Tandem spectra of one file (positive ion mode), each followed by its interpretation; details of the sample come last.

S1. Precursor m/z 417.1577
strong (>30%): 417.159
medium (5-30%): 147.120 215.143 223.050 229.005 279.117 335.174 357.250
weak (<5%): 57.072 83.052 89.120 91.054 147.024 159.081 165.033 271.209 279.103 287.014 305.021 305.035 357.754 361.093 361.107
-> The ion is C19H31O6P2+. A better scan would help confirm this. Retention 5.1 min.

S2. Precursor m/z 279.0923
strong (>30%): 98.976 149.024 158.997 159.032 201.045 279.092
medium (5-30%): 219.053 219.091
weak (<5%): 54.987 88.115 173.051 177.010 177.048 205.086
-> The ion is C18H16OP+. Some main peaks are unassigned, so the spectrum may be mixed. Retention 5.5 min.

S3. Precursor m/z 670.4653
strong (>30%): 653.441 [C40H61O7+ loss of NH3] 670.468 [C40H64NO7+ precursor]
medium (5-30%): 119.086 [C9H11+] 533.373
weak (<5%): 385.296 413.325 519.370
-> C40H64NO7+; most likely C40H60O7 as [M+NH4]+. No structure assigned. Confidence 0.79. Retention 5.4 min.
Ranked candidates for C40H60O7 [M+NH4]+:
CCCCCCCCCCCCCCCCCC(=O)OCC(O)C1OC(c2ccc(C)cc2)OC2COC(c3ccc(C)cc3)OC21: 0.30
CCCCCCCCCCCCCCCCCC(=O)OCC(O)C1OC(c2ccc(C)c(C)c2)OC2COC(c3ccccc3)OC21 (in silico): 0.03
CCCCCCCCCCCCCCCC(=O)OCC(O)C1OC(c2ccc(CC)cc2)OC2COC(c3ccc(CC)cc3)OC21 (in silico): 0.03
other: 0.64

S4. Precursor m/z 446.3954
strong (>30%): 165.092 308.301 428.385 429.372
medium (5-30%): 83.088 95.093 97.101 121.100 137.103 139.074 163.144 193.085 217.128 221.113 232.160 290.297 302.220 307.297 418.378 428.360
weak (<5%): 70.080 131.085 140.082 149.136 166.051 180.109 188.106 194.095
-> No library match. Formula: undetermined. Mass differences fit NH3 to 429.372. Small ions: 165.092 C10H13O2+, 163.144 C7H19N2O2+, 97.101 C7H13+. Retention 5.0 min.

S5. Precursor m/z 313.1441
strong (>30%): 91.056 149.024 [C8H5O3+] 205.087 [C12H13O3+]
medium (5-30%): 212.098 239.071 [C15H11O3+ loss of C4H10O] 313.144 [C19H21O4+ precursor]
weak (<5%): 105.036 121.029 239.062 295.229
-> Likely Benzyl butyl phthalate, CCCCOC(=O)c1ccccc1C(=O)OCc1ccccc1 or a close isomer (C19H20O4, [M+H]+). Class: Benzene and substituted derivatives. Confidence 0.81. Retention 5.5 min.
Ranked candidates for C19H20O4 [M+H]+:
Benzyl butyl phthalate, CCCCOC(=O)c1ccccc1C(=O)OCc1ccccc1: 0.45
other: 0.55

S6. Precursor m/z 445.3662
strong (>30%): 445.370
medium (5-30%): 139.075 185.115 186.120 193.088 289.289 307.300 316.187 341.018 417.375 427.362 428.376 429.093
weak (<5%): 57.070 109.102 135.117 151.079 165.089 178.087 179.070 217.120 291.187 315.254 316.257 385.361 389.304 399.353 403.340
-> Best ion formula, uncertain: C29H49O3+. Retention 5.5 min.

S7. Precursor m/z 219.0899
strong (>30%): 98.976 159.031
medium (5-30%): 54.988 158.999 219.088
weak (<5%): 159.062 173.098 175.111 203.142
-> Likely metal adduct ion. Confidence 0.71. Retention 5.5 min.

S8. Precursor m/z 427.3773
strong (>30%): 185.117 [C10H17O3+] 427.379 [C26H51O4+ precursor]
medium (5-30%): 59.061 71.089 95.085 139.111 203.126 297.243 [C18H33O3+] 315.253 [C18H35O4+]
weak (<5%): 57.075 121.098
-> C26H51O4+; most likely C26H50O4 as [M+H]+. No structure assigned. Class: Fatty Acyls. A better scan would help confirm this. Confidence 0.93. Retention 5.5 min.
Ranked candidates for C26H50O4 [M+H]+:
Dioctyl sebacate, CCCCCCCCOC(=O)CCCCCCCCC(=O)OCCCCCCCC: 0.30
bis (2ethylhexyl) sebacate, CCCCC(CC)COC(=O)CCCCCCCCC(=O)OCC(CC)CCCC: 0.07
10-O-(2-ethylhexyl) 1-O-octyl decanedioate, CCCCCCCCOC(=O)CCCCCCCCC(=O)OCC(CC)CCCC: 0.05
bis(6-methylheptyl) decanedioate, CC(C)CCCCCOC(=O)CCCCCCCCC(=O)OCCCCCC(C)C: 0.03
other: 0.55

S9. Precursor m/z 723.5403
strong (>30%): 664.466 [C36H68NNaO6P+ loss of C3H9N] 723.539 [C39H77N2NaO6P+ precursor]
medium (5-30%): 540.474 [C34H63NNaO2+]
weak (<5%): 500.482
-> A weak lead: SM 34:2;O2, C39H77N2O6P, [M+Na]+. Confidence 0.55. Retention 5.3 min.

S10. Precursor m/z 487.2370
strong (>30%): 417.161 [C19H31O6P2+ loss of C5H10] 487.237 [C24H41O6P2+ precursor]
medium (5-30%): 147.020 [C5H8O3P+] 165.030 361.093
weak (<5%): 210.992 223.051 225.067 229.000 305.032
-> C24H41O6P2+; most likely C24H40O6P2 as [M+H]+. No structure assigned. Confidence 0.78. Retention 5.1 min.
Ranked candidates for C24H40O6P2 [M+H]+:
CC(C)(C)COP1OCC2(CO1)COP(Oc1ccc(C(C)(C)C)cc1C(C)(C)C)OC2 (in silico): 0.20
other: 0.80

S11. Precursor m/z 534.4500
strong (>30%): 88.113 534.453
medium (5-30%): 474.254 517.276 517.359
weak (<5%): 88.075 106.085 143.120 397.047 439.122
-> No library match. Candidate ion formulas, none certain: C33H60NO4+ (score 0.16, explains 29%). Small ions: 88.113 C5H14N+. Retention 5.5 min.

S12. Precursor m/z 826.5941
strong (>30%): 808.584 [C46H83NO8P+ loss of H2O]
medium (5-30%): 184.073 [C5H15NO4P+] 643.464 767.458
-> Probably PC 38:4;O, C46H84NO9P, as [M+H]+. This ion alone may not settle the call. Confidence 0.82. Retention 5.6 min.

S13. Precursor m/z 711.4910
strong (>30%): 528.476 652.468 [C41H64O6+•]
weak (<5%): 59.064
-> Best ion formula, uncertain: C42H67N2O7+. This ion alone may not settle the call. Confidence 0.81. Retention 5.4 min.

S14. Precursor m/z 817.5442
strong (>30%): 219.174 817.545 [C48H73N4O7+ precursor]
medium (5-30%): 346.176 [C18H24N3O4+] 564.341 [C33H46N3O5+] 632.326 688.396 [C40H54N3O7+] 744.464 [C44H62N3O7+ loss of C4H11N] 782.498
weak (<5%): 163.110 179.104 203.144 217.159 [C15H21O+] 260.164 336.192 [C17H26N3O4+] 554.364 [C37H48NO3+] 576.271 [C32H38N3O7+] 660.407 723.543 758.415 761.493 772.515 782.528 800.511
-> C48H73N4O7+; most likely C48H69N3O7 as [M+NH4]+. No structure assigned. Class: Benzene and substituted derivatives. Confidence 0.71. Retention 5.4 min.
Ranked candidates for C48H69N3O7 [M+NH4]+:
CC(C)(C)c1cc(Cn2c(=O)n(Cc3cc(C(C)(C)C)c(O)c(C(C)(C)C)c3)c(=O)n(C(O)c3cc(C(C)(C)C)c(O)c(C(C)(C)C)c3)c2=O)cc(C(C)(C)C)c1O (in silico): 0.12
CC(C)(C)c1cc(Cn2c(=O)n(Cc3cc(C(C)(C)C)c(O)c(C(C)(C)C)c3)c(=O)n(Cc3cc(C(C)(C)C)c(O)c(C(C)(C)CO)c3)c2=O)cc(C(C)(C)C)c1O (in silico): 0.04
other: 0.84

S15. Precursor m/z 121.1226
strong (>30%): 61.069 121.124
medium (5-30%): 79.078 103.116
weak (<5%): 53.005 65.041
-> Best ion formula, uncertain: C6H17O2+. Some main peaks are unassigned, so the spectrum may be mixed. Retention 5.0 min.

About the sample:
Organism: Rattus norvegicus
This injection: method: RP LC-QTOF; material: plasma
Study: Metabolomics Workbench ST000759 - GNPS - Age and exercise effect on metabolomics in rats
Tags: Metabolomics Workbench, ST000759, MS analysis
